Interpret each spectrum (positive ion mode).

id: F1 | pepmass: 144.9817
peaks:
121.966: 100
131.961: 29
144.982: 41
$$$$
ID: Likely inorganic or metal-containing ion. Confidence 0.80. Elutes at 620 s.

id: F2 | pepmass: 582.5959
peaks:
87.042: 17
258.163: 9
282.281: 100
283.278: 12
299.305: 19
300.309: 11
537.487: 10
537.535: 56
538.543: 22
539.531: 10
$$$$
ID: Tentative composition C36H76N3O2+. This scan alone may not settle the call. Elutes at 631 s.

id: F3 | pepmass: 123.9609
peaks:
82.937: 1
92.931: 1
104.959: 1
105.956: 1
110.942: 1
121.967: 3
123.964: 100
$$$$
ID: Likely inorganic or metal-containing ion. Confidence 0.65. Elutes at 623 s.

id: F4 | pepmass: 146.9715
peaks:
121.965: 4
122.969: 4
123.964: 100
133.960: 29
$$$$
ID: Likely inorganic or metal-containing ion. Confidence 0.80. Elutes at 628 s.

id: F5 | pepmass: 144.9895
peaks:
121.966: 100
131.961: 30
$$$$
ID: Likely inorganic or metal-containing ion. Confidence 0.80. Elutes at 623 s.

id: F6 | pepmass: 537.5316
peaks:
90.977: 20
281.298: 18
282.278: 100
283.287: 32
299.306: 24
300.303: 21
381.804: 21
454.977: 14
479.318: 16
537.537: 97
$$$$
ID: Tentatively N-[2-(hexadecanoylamino)ethyl]hexadecanamide, CCCCCCCCCCCCCCCC(=O)NCCNC(=O)CCCCCCCCCCCCCCC or a related isomer (C34H68N2O2, [M+H]+). This scan alone may not settle the call. Confidence 0.55. Elutes at 627 s.
Peaks: 282.278 = C18H36NO+; 299.306 = C18H39N2O+; 537.537 = C34H69N2O2+ (precursor)
Structure candidates for C34H68N2O2 [M+H]+, most likely first: 0.55 N-[2-(hexadecanoylamino)ethyl]hexadecanamide, CCCCCCCCCCCCCCCC(=O)NCCNC(=O)CCCCCCCCCCCCCCC; 0.45 not listed

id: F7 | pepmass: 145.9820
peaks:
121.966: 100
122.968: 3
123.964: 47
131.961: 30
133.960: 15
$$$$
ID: Likely inorganic or metal-containing ion. Confidence 0.80. Elutes at 622 s.

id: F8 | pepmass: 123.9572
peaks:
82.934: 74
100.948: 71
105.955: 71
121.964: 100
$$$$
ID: Likely inorganic or metal-containing ion. Confidence 0.80. Elutes at 628 s.

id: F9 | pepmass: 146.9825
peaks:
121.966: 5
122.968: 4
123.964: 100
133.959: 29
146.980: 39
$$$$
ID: Likely inorganic or metal-containing ion. Confidence 0.80. Elutes at 625 s.

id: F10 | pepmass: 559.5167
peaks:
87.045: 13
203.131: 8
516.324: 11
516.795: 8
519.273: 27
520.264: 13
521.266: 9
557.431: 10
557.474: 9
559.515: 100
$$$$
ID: Tentative composition C34H68N2NaO2+. This ion alone may not settle the call. Elutes at 626 s.

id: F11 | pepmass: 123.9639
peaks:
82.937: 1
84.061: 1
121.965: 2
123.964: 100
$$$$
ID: Likely inorganic or metal-containing ion. This scan alone may not settle the call. Confidence 0.73. Elutes at 622 s.

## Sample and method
Organism or sample type: Homo sapiens
MS platform: maXis impact HD
Sample: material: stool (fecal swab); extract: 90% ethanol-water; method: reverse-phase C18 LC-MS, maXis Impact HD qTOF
Title: American Gut Phase 1 - Metabolomics
Keywords: human, stool, fecal, metabolome
